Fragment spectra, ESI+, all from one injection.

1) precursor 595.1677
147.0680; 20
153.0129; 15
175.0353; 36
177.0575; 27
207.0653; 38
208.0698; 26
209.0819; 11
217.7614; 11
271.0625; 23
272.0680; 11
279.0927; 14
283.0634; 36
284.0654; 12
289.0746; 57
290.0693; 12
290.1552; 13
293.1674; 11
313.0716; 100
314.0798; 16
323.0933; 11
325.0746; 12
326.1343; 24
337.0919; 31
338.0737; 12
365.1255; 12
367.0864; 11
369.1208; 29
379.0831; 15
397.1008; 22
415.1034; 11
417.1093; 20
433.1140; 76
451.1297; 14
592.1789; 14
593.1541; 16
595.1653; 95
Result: Composition C27H31O15+; not identified further. This scan alone may not settle the call. Eluted at 2.3 min.

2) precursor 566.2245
105.0331; 13 = C7H5O+
117.0345; 4
134.0329; 4
137.0577; 2
145.0271; 20
146.0329; 4
169.0551; 3
177.0545; 100 = C10H9O3+
178.0570; 7
179.0639; 4
191.1028; 2
207.0646; 7 = C11H11O4+
209.0794; 3
224.1075; 67 = C15H14NO+
225.1165; 4
242.0784; 3
242.1170; 27 = C15H16NO2+
243.1217; 6
283.0541; 2
287.0553; 2
313.0718; 5
323.0978; 3
337.1021; 9
347.0695; 3
369.0814; 2
404.1689; 5 = C21H26NO7+
415.1093; 6
433.1127; 4
469.1759; 3
563.1701; 3
563.2344; 3
564.3596; 3
Result: Likely formula C27H35NO12 ([M+H]+, ion C27H36NO12+). This scan alone may not settle the call. Eluted at 2.4 min.

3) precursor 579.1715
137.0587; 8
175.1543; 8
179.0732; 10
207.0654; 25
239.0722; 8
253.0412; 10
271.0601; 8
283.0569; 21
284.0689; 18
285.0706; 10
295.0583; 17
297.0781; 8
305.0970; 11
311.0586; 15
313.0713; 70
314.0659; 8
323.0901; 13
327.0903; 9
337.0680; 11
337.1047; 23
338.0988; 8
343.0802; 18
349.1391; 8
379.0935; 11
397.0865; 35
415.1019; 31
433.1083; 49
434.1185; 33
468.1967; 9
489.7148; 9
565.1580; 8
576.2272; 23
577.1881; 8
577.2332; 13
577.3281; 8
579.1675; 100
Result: [M+H]+ of C27H30O14; a weak lead is Vitexin-2''-O-rhamnoside, CC1OC(OC2C(c3c(O)cc(O)c4c(=O)cc(-c5ccc(O)cc5)oc34)OC(CO)C(O)C2O)C(O)C(O)C1O or something close to it. Eluted at 2.3 min.

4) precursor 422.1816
121.0622; 4
130.0656; 8 = C9H8N+
134.0602; 22 = C8H8NO+
135.0637; 4
153.0151; 4
158.0618; 7
167.0716; 9
176.0679; 4
187.0781; 4
188.0695; 45 = C11H10NO2+
204.0746; 4
207.0649; 4 = C11H11O4+
210.0661; 4
210.0915; 7 = C14H12NO+
212.0731; 11
242.1155; 77 = C12H18O5+•
243.1210; 12
249.0874; 4
249.1112; 26 = C14H17O4+
250.1092; 6
258.1122; 8 = C15H16NO3+
260.1282; 58 = C15H18NO3+
261.1319; 8
267.1195; 4
270.0798; 14
273.1205; 6
300.0933; 5
336.0838; 4
381.1021; 4
384.1048; 4
389.0913; 6
395.0595; 5
402.1193; 9
406.1084; 7
420.1526; 4
422.1795; 100 = precursor
Result: Likely formula C21H27NO8 ([M+H]+, ion C21H28NO8+). Class: Quinolines and derivatives. Eluted at 2.2 min.
Possible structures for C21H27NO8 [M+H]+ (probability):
  COc1c2c(nc3ccccc13)OC(C)(C)C(OC1OC(CO)C(O)C(O)C1O)C2 (in silico) (0.12)
  other (0.88)

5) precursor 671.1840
85.0301; 3
332.0531; 13 = C16H12O8+•
333.0572; 3
347.0770; 100 = C17H15O8+
348.0805; 17
349.0829; 3
509.1313; 9
510.1280; 2
Result: [M+H]+ of C29H34O18; a weak lead is COc1cc(-c2oc3cc(OC4OC(CO)C(O)C(O)C4O)c(OC)c(O)c3c(=O)c2OC2OC(CO)C(O)C(O)C2O)ccc1O or something close to it. Class: Flavonoids. This scan alone may not settle the call. Eluted at 2.3 min.

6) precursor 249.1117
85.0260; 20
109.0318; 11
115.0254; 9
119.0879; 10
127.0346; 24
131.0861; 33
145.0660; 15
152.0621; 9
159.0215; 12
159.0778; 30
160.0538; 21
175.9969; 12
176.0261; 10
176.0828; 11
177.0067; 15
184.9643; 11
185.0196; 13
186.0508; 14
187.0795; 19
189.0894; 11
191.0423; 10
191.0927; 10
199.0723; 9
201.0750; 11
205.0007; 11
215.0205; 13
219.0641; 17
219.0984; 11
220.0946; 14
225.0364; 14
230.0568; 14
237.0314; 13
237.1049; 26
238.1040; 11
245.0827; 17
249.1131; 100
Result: Best ion formula, uncertain: C14H17O4+. Some main peaks are unassigned, so the spectrum may be mixed. Eluted at 2.2 min.

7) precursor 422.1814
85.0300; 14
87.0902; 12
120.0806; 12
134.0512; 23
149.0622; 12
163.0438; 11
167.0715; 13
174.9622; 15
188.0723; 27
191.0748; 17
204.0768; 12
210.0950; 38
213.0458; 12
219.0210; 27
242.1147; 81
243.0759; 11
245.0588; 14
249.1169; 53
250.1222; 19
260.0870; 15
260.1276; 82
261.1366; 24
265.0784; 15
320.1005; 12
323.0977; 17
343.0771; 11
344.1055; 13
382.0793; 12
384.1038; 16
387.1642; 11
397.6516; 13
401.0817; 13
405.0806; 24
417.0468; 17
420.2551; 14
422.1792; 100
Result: Composition C21H28NO8+; not identified further. This scan alone may not settle the call. Eluted at 2.2 min.

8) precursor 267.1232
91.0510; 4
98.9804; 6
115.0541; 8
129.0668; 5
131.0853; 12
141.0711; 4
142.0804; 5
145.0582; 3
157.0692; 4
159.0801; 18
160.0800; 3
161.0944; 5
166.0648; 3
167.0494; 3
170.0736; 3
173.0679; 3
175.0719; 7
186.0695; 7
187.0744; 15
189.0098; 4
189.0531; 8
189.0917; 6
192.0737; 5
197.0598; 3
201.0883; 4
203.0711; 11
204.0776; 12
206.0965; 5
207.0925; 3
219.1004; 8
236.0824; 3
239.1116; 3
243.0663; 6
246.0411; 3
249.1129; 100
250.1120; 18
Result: Composition C14H19O5+; not identified further. This scan alone may not settle the call. Eluted at 2.2 min.

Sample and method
Source: Citrus sinensis
Instrument: maXis 4G
Study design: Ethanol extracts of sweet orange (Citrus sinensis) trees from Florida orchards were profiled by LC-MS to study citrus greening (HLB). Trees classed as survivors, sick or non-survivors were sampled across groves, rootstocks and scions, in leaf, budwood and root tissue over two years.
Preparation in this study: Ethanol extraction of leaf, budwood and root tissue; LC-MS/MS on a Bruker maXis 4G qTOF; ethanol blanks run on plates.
Sample metadata: health: Non-Survivor; extract: ethanol; material: Budwood; disease rating: 1; genotype: rootstock Sour Orange; setting: orchard grove; strain: Parson Brown scion
Data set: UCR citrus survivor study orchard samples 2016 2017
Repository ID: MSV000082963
